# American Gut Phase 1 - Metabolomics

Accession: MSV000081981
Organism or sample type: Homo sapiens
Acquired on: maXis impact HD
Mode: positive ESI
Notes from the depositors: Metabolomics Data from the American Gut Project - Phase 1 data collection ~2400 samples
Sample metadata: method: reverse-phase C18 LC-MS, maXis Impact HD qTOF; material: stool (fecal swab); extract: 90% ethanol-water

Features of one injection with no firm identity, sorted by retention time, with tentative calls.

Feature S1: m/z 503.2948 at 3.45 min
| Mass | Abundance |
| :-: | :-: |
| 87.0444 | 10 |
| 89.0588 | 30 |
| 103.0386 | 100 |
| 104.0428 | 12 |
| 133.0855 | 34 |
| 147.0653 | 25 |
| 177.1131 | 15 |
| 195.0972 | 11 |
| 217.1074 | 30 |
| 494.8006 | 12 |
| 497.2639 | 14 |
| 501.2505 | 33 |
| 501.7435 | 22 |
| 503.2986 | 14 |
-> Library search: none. No confident formula. By mass alone: 103.0386 C4H7O3+, 89.0588 C4H9O2+, 87.0444 C4H7O2+. Commonly read as 89.0588 (polyethylene glycol unit), though other structures fit.

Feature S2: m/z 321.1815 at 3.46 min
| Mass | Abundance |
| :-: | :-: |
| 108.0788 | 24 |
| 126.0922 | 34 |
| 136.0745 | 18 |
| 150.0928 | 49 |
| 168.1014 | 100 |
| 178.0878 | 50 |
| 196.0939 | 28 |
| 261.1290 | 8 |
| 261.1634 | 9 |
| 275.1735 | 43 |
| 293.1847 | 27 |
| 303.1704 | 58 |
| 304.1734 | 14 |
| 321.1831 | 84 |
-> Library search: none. No confident formula. Mass differences fit H2O to 303.1704, CO to 293.1847.

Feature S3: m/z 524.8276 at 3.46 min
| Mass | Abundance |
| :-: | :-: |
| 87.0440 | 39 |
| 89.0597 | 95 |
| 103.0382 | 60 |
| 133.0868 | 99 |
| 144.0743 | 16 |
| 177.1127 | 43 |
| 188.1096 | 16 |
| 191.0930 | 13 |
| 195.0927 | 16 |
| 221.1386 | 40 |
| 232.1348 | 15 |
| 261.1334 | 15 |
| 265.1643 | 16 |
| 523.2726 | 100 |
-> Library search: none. No confident formula. By mass alone: 103.0382 C4H7O3+, 89.0597 C4H9O2+, 87.0440 C4H7O2+. Commonly read as 89.0597 (polyethylene glycol unit), though other structures fit.

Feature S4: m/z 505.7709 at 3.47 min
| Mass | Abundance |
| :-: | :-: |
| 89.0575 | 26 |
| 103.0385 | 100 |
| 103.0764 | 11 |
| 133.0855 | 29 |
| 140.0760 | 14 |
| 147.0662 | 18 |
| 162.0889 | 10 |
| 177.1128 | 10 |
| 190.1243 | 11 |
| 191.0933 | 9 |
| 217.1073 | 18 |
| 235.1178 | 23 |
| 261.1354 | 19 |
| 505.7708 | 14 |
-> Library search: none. No confident formula. By mass alone: 103.0385 C4H7O3+.

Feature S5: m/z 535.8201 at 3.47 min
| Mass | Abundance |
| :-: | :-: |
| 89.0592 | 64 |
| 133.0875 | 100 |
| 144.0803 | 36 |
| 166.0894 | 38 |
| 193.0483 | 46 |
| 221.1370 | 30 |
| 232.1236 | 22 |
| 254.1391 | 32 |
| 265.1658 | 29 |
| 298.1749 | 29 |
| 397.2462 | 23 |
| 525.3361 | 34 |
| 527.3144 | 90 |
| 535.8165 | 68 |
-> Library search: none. No confident formula. By mass alone: 144.0803 C10H10N+, 89.0592 C4H9O2+. Commonly read as 89.0592 (polyethylene glycol unit), though other structures fit.

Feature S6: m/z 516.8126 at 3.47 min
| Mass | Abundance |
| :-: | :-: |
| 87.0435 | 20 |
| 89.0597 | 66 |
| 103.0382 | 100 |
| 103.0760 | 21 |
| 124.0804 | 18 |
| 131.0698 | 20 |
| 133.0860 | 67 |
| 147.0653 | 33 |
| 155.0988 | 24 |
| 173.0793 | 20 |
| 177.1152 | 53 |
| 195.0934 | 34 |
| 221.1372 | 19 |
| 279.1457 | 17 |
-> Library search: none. No confident formula. By mass alone: 133.0860 C6H13O3+, 103.0760 C5H11O2+, 103.0382 C4H7O3+, 89.0597 C4H9O2+, 87.0435 C4H7O2+. Commonly read as 133.0860 (polyethylene glycol unit), 89.0597 (polyethylene glycol unit), though other structures fit.

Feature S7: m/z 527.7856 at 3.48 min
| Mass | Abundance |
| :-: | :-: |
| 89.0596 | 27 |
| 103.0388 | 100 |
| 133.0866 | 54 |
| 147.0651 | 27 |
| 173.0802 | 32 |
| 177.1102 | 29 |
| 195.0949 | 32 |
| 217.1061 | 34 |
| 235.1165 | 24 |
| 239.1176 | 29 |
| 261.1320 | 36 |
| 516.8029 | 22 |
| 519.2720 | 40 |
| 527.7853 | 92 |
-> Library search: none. No confident formula. By mass alone: 133.0866 C6H13O3+, 103.0388 C4H7O3+, 89.0596 C4H9O2+. Commonly read as 133.0866 (polyethylene glycol unit), 89.0596 (polyethylene glycol unit), though other structures fit.

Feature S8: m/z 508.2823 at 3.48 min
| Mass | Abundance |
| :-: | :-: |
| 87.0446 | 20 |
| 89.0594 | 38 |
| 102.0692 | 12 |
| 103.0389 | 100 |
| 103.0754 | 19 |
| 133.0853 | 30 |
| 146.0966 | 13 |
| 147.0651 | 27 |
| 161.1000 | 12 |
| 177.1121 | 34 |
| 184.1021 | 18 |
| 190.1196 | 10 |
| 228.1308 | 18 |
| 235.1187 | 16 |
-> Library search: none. No confident formula. By mass alone: 146.0966 C10H12N+, 103.0754 C5H11O2+, 103.0389 C4H7O3+, 89.0594 C4H9O2+, 87.0446 C4H7O2+. Commonly read as 89.0594 (polyethylene glycol unit), though other structures fit.

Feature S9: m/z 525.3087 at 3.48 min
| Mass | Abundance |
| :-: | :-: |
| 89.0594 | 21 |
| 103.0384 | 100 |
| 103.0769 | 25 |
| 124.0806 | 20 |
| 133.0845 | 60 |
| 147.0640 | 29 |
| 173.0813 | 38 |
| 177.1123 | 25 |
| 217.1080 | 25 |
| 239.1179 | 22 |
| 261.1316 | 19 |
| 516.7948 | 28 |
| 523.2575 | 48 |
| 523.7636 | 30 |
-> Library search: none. No confident formula. By mass alone: 103.0384 C4H7O3+, 89.0594 C4H9O2+. Commonly read as 89.0594 (polyethylene glycol unit), though other structures fit.

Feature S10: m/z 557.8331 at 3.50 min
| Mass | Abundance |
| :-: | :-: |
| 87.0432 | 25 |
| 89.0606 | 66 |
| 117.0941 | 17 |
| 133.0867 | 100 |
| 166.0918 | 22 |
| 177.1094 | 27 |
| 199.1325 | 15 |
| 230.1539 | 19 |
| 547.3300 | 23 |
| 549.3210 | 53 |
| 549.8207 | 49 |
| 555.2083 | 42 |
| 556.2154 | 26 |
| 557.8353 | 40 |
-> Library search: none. No confident formula. By mass alone: 133.0867 C6H13O3+, 87.0432 C4H7O2+. Commonly read as 133.0867 (polyethylene glycol unit), though other structures fit.

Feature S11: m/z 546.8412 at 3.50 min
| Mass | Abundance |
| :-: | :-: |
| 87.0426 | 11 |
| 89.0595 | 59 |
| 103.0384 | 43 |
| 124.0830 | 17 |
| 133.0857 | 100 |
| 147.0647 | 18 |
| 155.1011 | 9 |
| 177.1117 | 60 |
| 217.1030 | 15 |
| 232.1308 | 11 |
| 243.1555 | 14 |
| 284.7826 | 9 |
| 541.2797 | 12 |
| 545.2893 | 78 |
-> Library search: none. No confident formula. By mass alone: 103.0384 C4H7O3+, 89.0595 C4H9O2+. Commonly read as 89.0595 (polyethylene glycol unit), though other structures fit.

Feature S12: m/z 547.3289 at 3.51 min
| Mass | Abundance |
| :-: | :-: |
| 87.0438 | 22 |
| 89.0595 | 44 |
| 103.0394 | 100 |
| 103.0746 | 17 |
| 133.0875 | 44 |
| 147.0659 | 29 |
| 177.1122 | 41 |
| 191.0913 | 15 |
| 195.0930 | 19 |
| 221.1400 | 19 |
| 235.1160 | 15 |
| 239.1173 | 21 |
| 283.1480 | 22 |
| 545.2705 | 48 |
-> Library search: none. No confident formula. By mass alone: 103.0394 C4H7O3+, 89.0595 C4H9O2+, 87.0438 C4H7O2+. Commonly read as 89.0595 (polyethylene glycol unit), though other structures fit.

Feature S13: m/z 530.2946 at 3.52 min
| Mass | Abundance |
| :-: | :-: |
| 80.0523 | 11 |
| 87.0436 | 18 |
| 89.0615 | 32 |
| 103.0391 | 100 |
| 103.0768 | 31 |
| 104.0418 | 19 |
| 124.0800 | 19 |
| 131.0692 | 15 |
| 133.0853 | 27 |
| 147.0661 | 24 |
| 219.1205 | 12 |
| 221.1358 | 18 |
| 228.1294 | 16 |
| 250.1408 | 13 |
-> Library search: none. No confident formula. By mass alone: 103.0391 C4H7O3+, 87.0436 C4H7O2+.

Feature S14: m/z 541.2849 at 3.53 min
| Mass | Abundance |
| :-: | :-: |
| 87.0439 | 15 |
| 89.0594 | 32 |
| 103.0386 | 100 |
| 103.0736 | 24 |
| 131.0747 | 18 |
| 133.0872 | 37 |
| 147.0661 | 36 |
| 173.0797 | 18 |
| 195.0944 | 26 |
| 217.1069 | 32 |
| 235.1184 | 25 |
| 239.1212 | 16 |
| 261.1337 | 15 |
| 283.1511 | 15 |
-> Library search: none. No confident formula. By mass alone: 103.0386 C4H7O3+, 89.0594 C4H9O2+, 87.0439 C4H7O2+. Commonly read as 89.0594 (polyethylene glycol unit), though other structures fit.

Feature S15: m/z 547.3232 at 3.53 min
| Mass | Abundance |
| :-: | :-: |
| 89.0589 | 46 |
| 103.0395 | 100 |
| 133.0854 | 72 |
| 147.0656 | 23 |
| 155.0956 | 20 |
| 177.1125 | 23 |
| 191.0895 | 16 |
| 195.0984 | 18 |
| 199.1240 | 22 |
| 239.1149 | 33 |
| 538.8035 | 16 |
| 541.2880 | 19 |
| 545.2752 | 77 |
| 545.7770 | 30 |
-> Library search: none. No confident formula. By mass alone: 103.0395 C4H7O3+, 89.0589 C4H9O2+. Commonly read as 89.0589 (polyethylene glycol unit), though other structures fit.
